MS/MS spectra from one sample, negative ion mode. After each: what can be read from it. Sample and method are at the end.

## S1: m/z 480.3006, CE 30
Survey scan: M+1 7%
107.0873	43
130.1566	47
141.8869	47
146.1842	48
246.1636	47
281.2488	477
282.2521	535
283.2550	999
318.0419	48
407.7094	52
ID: Probably LPE 18:1, C23H46NO7P, as [M-H]-. What was isolated is the M+2 isotope of that ion. Retention time: 4.1 min.

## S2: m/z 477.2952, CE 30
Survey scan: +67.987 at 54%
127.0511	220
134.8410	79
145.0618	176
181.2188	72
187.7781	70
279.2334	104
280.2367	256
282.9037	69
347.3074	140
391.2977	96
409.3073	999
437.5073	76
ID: Unassigned. Retention time: 4.1 min.

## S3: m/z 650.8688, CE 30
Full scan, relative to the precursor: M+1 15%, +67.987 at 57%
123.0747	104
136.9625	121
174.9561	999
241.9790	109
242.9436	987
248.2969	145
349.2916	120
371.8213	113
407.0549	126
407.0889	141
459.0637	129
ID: Reads as inorganic or metal-containing ion. A better scan would help confirm this. Retention time: 4.1 min.

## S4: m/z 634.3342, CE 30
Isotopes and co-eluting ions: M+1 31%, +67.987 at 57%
112.9855	999	C2H2NaO4-
115.0169	39
202.9108	40
281.2487	77	C18H33O2-
586.0090	45
ID: Ion formula probably C28H54NNaO11P-. This ion alone may not settle the call. Retention time: 4.1 min.

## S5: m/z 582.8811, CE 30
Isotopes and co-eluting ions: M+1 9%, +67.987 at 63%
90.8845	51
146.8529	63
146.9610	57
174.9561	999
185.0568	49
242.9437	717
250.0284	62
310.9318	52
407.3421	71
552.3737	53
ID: Reads as inorganic or metal-containing ion. Retention time: 4.1 min.

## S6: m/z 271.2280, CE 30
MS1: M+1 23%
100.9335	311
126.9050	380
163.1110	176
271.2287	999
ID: Ion formula probably C16H31O3-. Retention time: 4.1 min.

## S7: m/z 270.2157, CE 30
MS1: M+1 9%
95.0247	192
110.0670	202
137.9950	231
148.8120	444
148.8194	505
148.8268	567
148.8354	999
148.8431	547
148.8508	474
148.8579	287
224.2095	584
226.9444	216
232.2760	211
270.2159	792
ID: Ion formula C16H29O3-; adduct and structure open. What was isolated is the M+1 isotope of that ion. Retention time: 4.1 min.

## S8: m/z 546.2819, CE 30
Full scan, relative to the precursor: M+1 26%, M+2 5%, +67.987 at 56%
92.0357	15
134.8597	16
140.0109	25
196.0379	43
281.2229	25
281.2488	999	C18H33O2-
410.3104	34
478.2939	156
ID: Probably LPE 18:1, C23H46NO7P, as [M-H+HCOONa]-. This ion alone may not settle the call. Retention time: 4.2 min.

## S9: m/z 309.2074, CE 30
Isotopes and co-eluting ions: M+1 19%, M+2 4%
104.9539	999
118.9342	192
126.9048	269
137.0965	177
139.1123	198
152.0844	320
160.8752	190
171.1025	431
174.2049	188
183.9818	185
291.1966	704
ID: Ion formula probably C18H29O4-. Some main peaks are unassigned, so the spectrum may be mixed. Retention time: 4.2 min.

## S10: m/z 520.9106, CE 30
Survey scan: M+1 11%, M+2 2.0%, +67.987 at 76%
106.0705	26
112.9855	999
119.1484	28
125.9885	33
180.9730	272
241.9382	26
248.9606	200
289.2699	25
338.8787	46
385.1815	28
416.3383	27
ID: Reads as inorganic or metal-containing ion. Retention time: 4.2 min.

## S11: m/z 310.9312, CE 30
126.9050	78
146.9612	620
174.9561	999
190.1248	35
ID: Reads as inorganic or metal-containing ion. A better scan would help confirm this. The spectrum may be mixed. Retention time: 4.2 min.

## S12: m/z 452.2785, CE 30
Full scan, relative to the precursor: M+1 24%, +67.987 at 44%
87.8793	60
91.0550	49	C7H7-
94.9878	60
141.0329	57	C3H10O4P-
198.0962	60
238.2378	53
255.2332	999	C16H31O2- (loss of C5H12NO5P)
373.3816	54
376.9237	62
ID: A weak lead: LPE 16:0, C21H44NO7P, [M-H]-. Retention time: 4.2 min.

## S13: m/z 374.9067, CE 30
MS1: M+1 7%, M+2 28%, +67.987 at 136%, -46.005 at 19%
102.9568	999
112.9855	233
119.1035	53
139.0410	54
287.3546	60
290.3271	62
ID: Reads as salt cluster ion (C5H5O10ClNa5-). A better scan would help confirm this. Retention time: 4.2 min.

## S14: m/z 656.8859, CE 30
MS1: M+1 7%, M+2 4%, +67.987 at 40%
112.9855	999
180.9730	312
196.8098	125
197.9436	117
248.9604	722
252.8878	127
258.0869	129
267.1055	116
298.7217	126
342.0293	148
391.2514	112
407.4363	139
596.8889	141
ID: Reads as inorganic or metal-containing ion. Retention time: 4.2 min.

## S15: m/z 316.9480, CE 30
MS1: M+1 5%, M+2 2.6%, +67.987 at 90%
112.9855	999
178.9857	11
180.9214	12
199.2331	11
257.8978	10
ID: Reads as inorganic or metal-containing ion. Retention time: 4.2 min.

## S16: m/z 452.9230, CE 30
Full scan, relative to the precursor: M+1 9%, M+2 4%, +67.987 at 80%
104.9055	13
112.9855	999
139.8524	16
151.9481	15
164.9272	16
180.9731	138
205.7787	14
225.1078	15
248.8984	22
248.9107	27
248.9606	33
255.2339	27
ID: Reads as inorganic or metal-containing ion. Retention time: 4.2 min.

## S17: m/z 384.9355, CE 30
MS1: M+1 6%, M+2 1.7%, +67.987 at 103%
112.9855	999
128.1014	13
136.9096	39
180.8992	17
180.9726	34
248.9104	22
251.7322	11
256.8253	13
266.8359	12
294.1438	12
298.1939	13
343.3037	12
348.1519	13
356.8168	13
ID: Reads as inorganic or metal-containing ion. Retention time: 4.2 min.

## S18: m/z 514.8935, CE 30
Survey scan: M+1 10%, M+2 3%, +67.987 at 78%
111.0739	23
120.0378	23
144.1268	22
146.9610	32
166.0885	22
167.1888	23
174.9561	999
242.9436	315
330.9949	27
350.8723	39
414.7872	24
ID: Reads as inorganic or metal-containing ion. A better scan would help confirm this. Retention time: 4.2 min.

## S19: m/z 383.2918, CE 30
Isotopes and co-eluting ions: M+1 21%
81.9000	138
127.0513	999	C5H7N2O2-
132.0326	164	C7H4N2O-•
145.0617	709	C5H9N2O3-
173.0555	137
211.1593	135
254.2487	134	C16H32NO- (loss of C5H7NO3)
256.9642	138
281.7681	126
321.2912	925	C20H37N2O- (loss of CH2O3)
383.2916	406	precursor
ID: [M-H]- of C21H40N2O4; probably Gln-C16:0, CCCCCCCCCCCCCCCC(=O)NC(CCC(N)=O)C(=O)O or a near isomer. Class: Carboxylic acids and derivatives. Retention time: 4.2 min.
Possible structures for C21H40N2O4 [M-H]- (probability): Gln-C16:0, CCCCCCCCCCCCCCCC(=O)NC(CCC(N)=O)C(=O)O (0.82); other (0.18)

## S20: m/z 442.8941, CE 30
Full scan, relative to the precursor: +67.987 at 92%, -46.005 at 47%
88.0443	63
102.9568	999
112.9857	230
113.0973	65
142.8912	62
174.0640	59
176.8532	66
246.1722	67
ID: Reads as inorganic or metal-containing ion. Retention time: 4.2 min.

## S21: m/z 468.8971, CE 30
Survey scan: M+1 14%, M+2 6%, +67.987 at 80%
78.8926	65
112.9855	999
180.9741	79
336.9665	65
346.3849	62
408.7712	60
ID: Reads as inorganic or metal-containing ion. Retention time: 4.2 min.

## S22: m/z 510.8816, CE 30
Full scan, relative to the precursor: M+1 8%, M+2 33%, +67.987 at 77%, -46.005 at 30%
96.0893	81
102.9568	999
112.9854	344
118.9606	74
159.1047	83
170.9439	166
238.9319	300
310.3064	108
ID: Reads as inorganic or metal-containing ion. Retention time: 4.2 min.

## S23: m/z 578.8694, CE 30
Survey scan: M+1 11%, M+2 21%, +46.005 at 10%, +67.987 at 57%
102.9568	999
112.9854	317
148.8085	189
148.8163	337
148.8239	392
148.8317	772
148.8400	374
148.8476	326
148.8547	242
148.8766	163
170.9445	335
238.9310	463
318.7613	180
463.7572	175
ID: Reads as inorganic or metal-containing ion. Retention time: 4.2 min.

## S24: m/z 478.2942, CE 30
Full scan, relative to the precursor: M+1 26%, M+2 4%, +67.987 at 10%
140.0117	13
196.0382	54	C5H11NO5P-
214.0487	22
281.2489	999	C18H33O2- (loss of C5H12NO5P)
478.2943	23	precursor
ID: A weak lead: LPE 18:1, C23H46NO7P, [M-H]-. Retention time: 4.2 min.

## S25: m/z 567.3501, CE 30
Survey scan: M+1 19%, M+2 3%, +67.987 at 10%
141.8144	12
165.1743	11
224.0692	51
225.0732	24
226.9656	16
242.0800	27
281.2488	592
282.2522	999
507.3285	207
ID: Ion formula C27H53NO9P-; adduct and structure open. What was isolated is the M+1 isotope of that ion. Retention time: 4.2 min.

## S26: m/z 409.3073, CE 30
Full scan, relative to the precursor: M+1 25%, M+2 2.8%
92.9757	33
101.0719	41	C4H9N2O-
109.0409	102	C5H5N2O-
127.0513	999	C5H7N2O2-
128.0356	130	C5H6NO3-
145.0618	881	C5H9N2O3-
280.2647	165	C18H34NO- (loss of C5H7NO3)
298.9345	38
347.3071	895	C22H39N2O- (loss of CH2O3)
347.3300	44
365.3181	110	C22H41N2O2- (loss of CO2)
391.2986	94	C23H39N2O3- (loss of H2O)
409.3074	684	precursor
ID: A weak lead: FA 18:1 amide of glutamine, C23H42N2O4, [M-H]-. Retention time: 4.2 min.

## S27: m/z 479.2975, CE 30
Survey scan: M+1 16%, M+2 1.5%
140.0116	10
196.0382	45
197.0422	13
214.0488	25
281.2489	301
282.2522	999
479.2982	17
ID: Ion formula C23H45NO7P-; adduct and structure open. What was isolated is the M+1 isotope of that ion. Retention time: 4.2 min.

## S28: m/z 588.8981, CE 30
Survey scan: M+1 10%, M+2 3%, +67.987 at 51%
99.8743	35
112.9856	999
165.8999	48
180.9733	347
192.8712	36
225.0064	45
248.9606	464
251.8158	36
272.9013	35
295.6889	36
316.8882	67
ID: Reads as inorganic or metal-containing ion. Retention time: 4.2 min.

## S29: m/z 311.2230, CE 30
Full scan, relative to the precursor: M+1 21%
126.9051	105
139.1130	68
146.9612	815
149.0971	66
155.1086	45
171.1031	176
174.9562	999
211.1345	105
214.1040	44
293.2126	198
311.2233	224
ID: Ion formula probably C18H31O4-. Some main peaks are unassigned, so the spectrum may be mixed. Retention time: 4.2 min.

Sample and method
Sample origin: Helicoverpa armigera
MS platform: Thermo Fusion Tribrid Orbitrap
Method: negative mode
Material: whole larvae
Medium: artificial diet
Treatment: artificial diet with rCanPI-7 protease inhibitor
Time: mid response (12-24 h)
This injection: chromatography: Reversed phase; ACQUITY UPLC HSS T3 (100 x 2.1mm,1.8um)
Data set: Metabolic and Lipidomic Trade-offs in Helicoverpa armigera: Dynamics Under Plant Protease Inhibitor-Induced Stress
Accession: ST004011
